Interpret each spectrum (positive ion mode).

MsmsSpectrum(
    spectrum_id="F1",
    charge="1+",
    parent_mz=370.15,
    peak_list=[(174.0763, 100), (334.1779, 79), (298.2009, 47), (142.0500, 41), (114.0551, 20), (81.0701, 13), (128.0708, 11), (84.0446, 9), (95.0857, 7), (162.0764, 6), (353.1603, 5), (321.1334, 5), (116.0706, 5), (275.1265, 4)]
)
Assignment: Fragments with one fitting formula: 142.0500 C6H8NO3+, 128.0708 C6H10NO2+, 114.0551 C5H8NO2+, 95.0857 C7H11+, 84.0446 C4H6NO+, 81.0701 C6H9+. RT = 429 s

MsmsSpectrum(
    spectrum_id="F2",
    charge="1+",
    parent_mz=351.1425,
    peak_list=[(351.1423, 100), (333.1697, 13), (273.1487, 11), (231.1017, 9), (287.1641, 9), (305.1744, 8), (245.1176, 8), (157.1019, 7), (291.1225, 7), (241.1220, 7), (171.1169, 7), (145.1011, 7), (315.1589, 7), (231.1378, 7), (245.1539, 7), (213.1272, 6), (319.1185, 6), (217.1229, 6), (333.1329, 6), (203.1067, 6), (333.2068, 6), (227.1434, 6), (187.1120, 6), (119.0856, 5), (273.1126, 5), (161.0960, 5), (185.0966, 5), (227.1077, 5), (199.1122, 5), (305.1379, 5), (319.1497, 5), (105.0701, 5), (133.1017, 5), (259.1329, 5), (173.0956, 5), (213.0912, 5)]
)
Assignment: Probably not a sample metabolite as such: calcium adduct ion, CaC18H28O2Cl+. (p = 0.57). RT = 431 s

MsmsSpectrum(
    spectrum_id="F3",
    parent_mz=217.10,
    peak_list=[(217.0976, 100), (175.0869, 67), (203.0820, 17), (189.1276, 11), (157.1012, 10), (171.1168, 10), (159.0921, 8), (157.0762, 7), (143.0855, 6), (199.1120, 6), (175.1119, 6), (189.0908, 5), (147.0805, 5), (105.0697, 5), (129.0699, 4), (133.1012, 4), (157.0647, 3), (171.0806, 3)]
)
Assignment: Fragments with one fitting formula: 143.0855 C11H11+, 129.0699 C10H9+. RT = 448 s

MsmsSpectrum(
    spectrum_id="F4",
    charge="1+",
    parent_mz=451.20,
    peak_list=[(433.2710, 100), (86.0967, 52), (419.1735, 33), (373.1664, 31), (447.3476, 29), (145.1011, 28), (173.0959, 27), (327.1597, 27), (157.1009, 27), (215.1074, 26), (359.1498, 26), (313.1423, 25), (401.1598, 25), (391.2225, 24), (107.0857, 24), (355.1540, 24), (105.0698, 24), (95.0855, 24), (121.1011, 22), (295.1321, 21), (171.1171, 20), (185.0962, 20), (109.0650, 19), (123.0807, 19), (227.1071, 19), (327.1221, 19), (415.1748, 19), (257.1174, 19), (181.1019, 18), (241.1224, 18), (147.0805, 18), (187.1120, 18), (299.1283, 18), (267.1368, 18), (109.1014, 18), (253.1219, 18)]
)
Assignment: Fragments with one fitting formula: 171.1171 C13H15+, 123.0807 C8H11O+, 121.1011 C9H13+, 109.1014 C8H13+, 109.0650 C7H9O+, 107.0857 C8H11+, 105.0698 C8H9+, 95.0855 C7H11+, 86.0967 C5H12N+. RT = 452 s

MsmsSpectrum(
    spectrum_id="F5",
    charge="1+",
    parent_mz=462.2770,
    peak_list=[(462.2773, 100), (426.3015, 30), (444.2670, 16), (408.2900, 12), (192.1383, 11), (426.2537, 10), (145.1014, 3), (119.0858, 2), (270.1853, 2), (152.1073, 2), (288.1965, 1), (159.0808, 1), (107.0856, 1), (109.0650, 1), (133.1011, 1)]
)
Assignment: Fragments with one fitting formula: 152.1073 C9H14NO+, 119.0858 C9H11+. RT = 458 s

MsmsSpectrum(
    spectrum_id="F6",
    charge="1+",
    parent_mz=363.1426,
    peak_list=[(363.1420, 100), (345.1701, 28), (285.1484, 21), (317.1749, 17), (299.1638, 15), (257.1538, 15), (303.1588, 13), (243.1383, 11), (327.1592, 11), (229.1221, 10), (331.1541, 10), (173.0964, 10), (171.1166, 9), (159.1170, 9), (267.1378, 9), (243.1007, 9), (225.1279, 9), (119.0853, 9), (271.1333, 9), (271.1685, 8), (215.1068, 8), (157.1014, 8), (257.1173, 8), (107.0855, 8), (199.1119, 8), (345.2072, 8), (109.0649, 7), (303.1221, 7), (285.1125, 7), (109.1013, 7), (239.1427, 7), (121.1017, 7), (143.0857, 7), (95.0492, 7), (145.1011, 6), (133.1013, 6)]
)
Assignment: Fragments with one fitting formula: 171.1166 C13H15+, 159.1170 C12H15+, 143.0857 C11H11+, 133.1013 C10H13+, 121.1017 C9H13+, 119.0853 C9H11+, 109.1013 C8H13+, 109.0649 C7H9O+, 107.0855 C8H11+, 95.0492 C6H7O+. RT = 463 s

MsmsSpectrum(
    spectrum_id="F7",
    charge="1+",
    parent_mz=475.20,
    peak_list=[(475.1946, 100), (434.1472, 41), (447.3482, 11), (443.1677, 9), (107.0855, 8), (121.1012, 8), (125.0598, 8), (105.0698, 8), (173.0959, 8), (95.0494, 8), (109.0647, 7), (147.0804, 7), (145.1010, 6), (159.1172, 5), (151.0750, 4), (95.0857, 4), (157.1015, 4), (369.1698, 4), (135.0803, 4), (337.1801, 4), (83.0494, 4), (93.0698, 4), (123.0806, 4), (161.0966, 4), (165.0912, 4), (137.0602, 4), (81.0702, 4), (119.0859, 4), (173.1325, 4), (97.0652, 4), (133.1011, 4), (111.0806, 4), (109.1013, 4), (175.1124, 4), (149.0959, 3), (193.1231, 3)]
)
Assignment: Fragments with one fitting formula: 173.1325 C13H17+, 159.1172 C12H15+, 133.1011 C10H13+, 125.0598 C7H9O2+, 123.0806 C8H11O+, 121.1012 C9H13+, 119.0859 C9H11+, 111.0806 C7H11O+, 109.1013 C8H13+, 107.0855 C8H11+, 105.0698 C8H9+, 97.0652 C6H9O+, 95.0857 C7H11+, 95.0494 C6H7O+, 93.0698 C7H9+, 83.0494 C5H7O+, 81.0702 C6H9+. RT = 474 s

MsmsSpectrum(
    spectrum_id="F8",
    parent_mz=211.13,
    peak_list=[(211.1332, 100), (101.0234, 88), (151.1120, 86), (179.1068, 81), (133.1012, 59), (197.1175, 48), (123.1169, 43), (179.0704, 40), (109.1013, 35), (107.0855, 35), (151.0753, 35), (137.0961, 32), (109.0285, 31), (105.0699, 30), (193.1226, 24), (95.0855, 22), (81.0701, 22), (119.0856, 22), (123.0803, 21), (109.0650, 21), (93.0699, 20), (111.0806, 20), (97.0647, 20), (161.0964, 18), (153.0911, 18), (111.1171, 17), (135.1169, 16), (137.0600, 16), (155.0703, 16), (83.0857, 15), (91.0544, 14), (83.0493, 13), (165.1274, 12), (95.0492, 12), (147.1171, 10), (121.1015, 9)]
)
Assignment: Fragments with one fitting formula: 111.1171 C8H15+, 83.0857 C6H11+. RT = 475 s

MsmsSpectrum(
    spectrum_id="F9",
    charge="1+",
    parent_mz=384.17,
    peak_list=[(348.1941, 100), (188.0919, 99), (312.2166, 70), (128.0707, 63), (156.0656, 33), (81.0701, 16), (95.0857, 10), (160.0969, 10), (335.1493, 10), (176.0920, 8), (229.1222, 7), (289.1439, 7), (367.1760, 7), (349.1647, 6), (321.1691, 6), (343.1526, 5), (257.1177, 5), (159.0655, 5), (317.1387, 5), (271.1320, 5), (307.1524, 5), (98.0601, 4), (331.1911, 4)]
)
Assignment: Fragments with one fitting formula: 160.0969 C7H14NO3+, 156.0656 C7H10NO3+, 128.0707 C6H10NO2+, 95.0857 C7H11+, 81.0701 C6H9+. RT = 476 s

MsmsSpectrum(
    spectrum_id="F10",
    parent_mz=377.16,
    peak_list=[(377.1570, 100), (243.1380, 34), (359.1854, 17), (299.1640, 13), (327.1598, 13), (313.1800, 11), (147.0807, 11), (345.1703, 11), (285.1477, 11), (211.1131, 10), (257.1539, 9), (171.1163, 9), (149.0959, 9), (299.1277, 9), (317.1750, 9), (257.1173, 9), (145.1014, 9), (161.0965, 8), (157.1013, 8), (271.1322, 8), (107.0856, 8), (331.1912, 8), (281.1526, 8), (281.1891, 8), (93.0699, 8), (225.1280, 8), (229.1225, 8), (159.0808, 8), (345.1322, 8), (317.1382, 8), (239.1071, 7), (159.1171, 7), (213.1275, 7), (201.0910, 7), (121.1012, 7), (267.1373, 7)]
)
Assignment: Fragments with one fitting formula: 171.1163 C13H15+, 159.1171 C12H15+, 121.1012 C9H13+, 107.0856 C8H11+, 93.0699 C7H9+. RT = 499 s

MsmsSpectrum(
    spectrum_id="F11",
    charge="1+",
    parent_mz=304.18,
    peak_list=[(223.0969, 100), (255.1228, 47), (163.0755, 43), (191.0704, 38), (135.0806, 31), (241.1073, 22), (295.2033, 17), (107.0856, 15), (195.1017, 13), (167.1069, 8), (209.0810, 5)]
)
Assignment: Fragments with one fitting formula: 107.0856 C8H11+. RT = 503 s

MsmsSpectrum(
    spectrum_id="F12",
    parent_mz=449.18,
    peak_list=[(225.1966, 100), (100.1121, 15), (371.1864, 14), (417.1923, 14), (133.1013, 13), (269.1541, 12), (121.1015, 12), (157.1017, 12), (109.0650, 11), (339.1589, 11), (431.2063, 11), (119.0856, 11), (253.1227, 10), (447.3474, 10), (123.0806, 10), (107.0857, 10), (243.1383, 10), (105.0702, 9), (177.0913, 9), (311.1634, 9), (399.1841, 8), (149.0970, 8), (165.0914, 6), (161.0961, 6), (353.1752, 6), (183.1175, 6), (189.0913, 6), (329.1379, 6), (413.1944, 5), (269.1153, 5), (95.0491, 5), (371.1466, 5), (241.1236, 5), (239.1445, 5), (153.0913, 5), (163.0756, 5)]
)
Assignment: Fragments with one fitting formula: 149.0970 C10H13O+, 133.1013 C10H13+, 123.0806 C8H11O+, 121.1015 C9H13+, 119.0856 C9H11+, 109.0650 C7H9O+, 107.0857 C8H11+, 105.0702 C8H9+, 100.1121 C6H14N+. RT = 504 s

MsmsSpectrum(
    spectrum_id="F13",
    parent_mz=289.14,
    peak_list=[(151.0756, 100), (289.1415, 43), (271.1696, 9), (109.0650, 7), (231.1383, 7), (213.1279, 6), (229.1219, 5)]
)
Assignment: Fragments with one fitting formula: 109.0650 C7H9O+. RT = 514 s

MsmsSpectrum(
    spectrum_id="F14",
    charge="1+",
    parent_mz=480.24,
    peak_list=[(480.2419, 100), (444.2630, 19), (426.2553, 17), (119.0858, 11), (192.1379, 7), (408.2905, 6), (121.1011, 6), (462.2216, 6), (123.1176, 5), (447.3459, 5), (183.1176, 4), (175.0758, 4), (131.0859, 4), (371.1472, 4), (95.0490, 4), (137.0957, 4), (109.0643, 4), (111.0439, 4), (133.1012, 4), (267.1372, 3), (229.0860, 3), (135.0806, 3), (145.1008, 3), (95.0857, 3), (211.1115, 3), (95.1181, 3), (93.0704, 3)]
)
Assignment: Fragments with one fitting formula: 135.0806 C9H11O+, 133.1012 C10H13+, 131.0859 C10H11+, 123.1176 C9H15+, 121.1011 C9H13+, 119.0858 C9H11+, 95.0857 C7H11+, 93.0704 C7H9+. RT = 540 s

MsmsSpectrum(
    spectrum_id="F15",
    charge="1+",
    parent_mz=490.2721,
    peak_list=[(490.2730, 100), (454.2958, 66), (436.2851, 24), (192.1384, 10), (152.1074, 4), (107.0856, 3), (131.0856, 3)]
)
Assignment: Fragments with one fitting formula: 152.1074 C9H14NO+. RT = 541 s

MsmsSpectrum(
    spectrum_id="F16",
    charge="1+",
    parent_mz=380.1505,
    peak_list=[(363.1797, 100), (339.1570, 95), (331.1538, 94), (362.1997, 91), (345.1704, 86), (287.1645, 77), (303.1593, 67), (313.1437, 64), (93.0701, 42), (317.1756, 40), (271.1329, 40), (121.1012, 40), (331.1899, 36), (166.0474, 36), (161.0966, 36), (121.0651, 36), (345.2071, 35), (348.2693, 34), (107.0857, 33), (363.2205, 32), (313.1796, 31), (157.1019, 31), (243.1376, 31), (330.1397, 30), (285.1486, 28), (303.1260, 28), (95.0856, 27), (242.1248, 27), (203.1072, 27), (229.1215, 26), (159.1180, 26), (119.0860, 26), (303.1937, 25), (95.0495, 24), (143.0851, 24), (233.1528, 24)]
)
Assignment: Fragments with one fitting formula: 143.0851 C11H11+, 121.1012 C9H13+, 121.0651 C8H9O+, 119.0860 C9H11+, 107.0857 C8H11+, 95.0856 C7H11+, 95.0495 C6H7O+, 93.0701 C7H9+. RT = 547 s

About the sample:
Source given for the study: environmental samples
MS platform: Q Exactive
Study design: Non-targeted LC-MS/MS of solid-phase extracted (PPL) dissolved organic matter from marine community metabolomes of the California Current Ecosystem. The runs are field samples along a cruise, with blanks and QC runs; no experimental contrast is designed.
Run details: method: C18 reverse phase, positive ESI, Q Exactive; extract: PPL solid-phase extraction, methanol elution; latitude and longitude as deposited: 34.85 N, 121.53 W; material: seawater dissolved organic matter
Data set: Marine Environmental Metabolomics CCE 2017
